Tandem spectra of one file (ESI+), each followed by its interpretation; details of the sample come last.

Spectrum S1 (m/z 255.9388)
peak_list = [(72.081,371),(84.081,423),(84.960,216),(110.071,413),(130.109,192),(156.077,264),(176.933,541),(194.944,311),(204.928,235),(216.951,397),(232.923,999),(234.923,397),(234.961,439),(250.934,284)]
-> Reads as inorganic or metal-containing ion. Confidence 0.80. Retention time: 13 s.

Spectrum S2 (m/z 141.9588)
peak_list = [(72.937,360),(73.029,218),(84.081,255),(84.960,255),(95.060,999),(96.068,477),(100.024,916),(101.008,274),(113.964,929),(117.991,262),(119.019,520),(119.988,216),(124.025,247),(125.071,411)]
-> Probably not a sample metabolite as such: iron adduct ion, FeC3H4NO2+. A better scan would help confirm this. Confidence 0.95. Retention time: 14 s.

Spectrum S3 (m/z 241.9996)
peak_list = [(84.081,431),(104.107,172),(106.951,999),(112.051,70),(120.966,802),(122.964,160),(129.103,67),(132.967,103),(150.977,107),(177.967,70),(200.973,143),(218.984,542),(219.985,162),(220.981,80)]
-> Reads as inorganic or metal-containing ion. A better scan would help confirm this. Confidence 0.78. Retention time: 14 s.

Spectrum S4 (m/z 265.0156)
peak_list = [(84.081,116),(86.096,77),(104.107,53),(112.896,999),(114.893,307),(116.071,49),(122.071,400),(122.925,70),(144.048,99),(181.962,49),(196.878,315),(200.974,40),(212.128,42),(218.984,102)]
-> Probably not a sample metabolite as such: calcium adduct ion, CaC12H10O3Na+. A better scan would help confirm this. Confidence 0.72. Retention time: 14 s.

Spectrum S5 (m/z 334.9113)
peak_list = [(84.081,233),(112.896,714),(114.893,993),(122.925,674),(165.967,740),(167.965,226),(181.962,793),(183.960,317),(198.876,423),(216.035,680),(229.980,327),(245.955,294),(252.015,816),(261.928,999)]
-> Reads as inorganic or metal-containing ion. Confidence 0.65. Retention time: 14 s.

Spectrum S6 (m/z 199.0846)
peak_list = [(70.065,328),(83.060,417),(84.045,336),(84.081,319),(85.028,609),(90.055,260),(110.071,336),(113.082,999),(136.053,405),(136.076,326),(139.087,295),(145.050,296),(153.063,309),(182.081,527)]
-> Low-mass fragments fit 145.050 C6H9O4+, 136.076 C8H10NO+, 113.082 C4H9N4+, 110.071 C5H8N3+, 90.055 C3H8NO2+, 84.081 C5H10N+, 84.045 C4H6NO+, 83.060 C4H7N2+, 70.065 C4H8N+. Possible markers: 136.076 (tyrosine immonium), 110.071 (histidine immonium), 84.081 (lysine or pipecolate immonium). Retention time: 14 s.

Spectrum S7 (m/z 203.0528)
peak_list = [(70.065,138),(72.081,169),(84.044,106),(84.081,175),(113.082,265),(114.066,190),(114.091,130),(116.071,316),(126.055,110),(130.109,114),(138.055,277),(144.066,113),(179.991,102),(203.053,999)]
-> Low-mass fragments fit 138.055 C7H8NO2+, 126.055 C6H8NO2+, 84.044 C4H6NO+. Possible markers: 84.044 (glutamate or glutamine fragment). Retention time: 16 s.

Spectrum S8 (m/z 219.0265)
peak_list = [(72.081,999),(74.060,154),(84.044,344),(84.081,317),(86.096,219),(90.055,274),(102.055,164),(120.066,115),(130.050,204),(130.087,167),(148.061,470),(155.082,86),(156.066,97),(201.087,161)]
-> Low-mass fragments fit 130.050 C5H8NO3+, 102.055 C4H8NO2+, 90.055 C3H8NO2+, 84.044 C4H6NO+, 74.060 C3H8NO+. Possible markers: 84.044 (glutamate or glutamine fragment). Retention time: 16 s.

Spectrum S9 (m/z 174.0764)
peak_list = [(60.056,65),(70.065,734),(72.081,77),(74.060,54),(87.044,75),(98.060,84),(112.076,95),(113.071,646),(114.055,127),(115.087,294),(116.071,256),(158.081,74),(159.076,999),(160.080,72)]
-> Tentative composition C7H12NO4+. Much of the strong signal is not assigned to this ion. Retention time: 17 s.

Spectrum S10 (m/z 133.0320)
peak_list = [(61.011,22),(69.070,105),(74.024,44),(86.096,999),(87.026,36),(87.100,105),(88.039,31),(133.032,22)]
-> Low-mass fragments fit 69.070 C5H9+. Retention time: 19 s.

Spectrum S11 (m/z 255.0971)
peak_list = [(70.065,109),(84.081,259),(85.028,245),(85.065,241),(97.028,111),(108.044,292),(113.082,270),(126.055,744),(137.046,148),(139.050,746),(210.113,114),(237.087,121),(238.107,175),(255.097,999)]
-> Tentative composition C11H15N2O5+. Confidence 0.80. Retention time: 20 s.
Annotated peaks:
70.065 = C4H8N+
84.081 = C5H10N+
85.028 = C4H5O2+
85.065 = C5H9O+
97.028 = C5H5O2+
108.044 = C6H6NO+
126.055 = C6H8NO2+
139.050 = C6H7N2O2+
237.087 = C11H13N2O4+ loss of H2O
255.097 = C11H15N2O5+ (precursor)

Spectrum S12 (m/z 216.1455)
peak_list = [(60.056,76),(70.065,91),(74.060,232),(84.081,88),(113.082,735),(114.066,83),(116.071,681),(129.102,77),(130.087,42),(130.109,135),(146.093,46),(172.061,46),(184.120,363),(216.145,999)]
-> Likely formula C8H17N5O2 ([M+H]+, ion C8H18N5O2+). Confidence 0.82. Retention time: 20 s.
Annotated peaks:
70.065 = C4H8N+
74.060 = C3H8NO+
84.081 = C5H10N+
113.082 = C4H9N4+
114.066 = C4H8N3O+
116.071 = C5H10NO2+
129.102 = C6H13N2O+ loss of C2H5N3O
130.087 = C6H12NO2+ loss of C2H6N4
146.093 = C5H12N3O2+ loss of C3H6N2
184.120 = C7H14N5O+ loss of CH4O
216.145 = C8H18N5O2+ (precursor)

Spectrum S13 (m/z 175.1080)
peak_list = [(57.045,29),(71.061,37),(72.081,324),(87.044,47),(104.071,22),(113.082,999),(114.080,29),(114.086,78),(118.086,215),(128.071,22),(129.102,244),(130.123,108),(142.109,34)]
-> Ion formula C7H15N2O3+; adduct and structure open. Retention time: 22 s.

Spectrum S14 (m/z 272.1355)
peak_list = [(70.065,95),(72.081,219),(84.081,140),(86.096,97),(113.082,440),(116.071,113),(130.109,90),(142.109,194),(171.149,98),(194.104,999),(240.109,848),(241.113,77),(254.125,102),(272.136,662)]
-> Likely formula C10H17N5O4 ([M+H]+, ion C10H18N5O4+). Confidence 0.76. Retention time: 24 s.
Annotated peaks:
70.065 = C4H8N+
72.081 = C4H10N+
84.081 = C5H10N+
86.096 = C5H12N+
113.082 = C4H9N4+
116.071 = C5H10NO2+
142.109 = C5H12N5+
194.104 = C8H12N5O+ loss of C2H6O3
240.109 = C9H14N5O3+ loss of CH4O
254.125 = C10H16N5O3+ loss of H2O
272.136 = C10H18N5O4+ (precursor)

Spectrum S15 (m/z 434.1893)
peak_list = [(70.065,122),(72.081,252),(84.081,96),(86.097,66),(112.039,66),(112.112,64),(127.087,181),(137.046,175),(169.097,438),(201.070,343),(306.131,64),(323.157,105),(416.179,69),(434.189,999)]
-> Likely formula C17H31N5O4S2 ([M+H]+, ion C17H32N5O4S2+). Class: Carboxylic acids and derivatives. Confidence 0.84. Retention time: 25 s.
Annotated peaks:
70.065 = C4H8N+
72.081 = C4H10N+
84.081 = C5H10N+
86.097 = C5H12N+
112.039 = C5H6NO2+
112.112 = C7H14N+
127.087 = C6H11N2O+
169.097 = C8H13N2O2+
306.131 = C12H24N3O2S2+
323.157 = C12H27N4O2S2+
416.179 = C17H30N5O3S2+ loss of H2O
434.189 = C17H32N5O4S2+ (precursor)

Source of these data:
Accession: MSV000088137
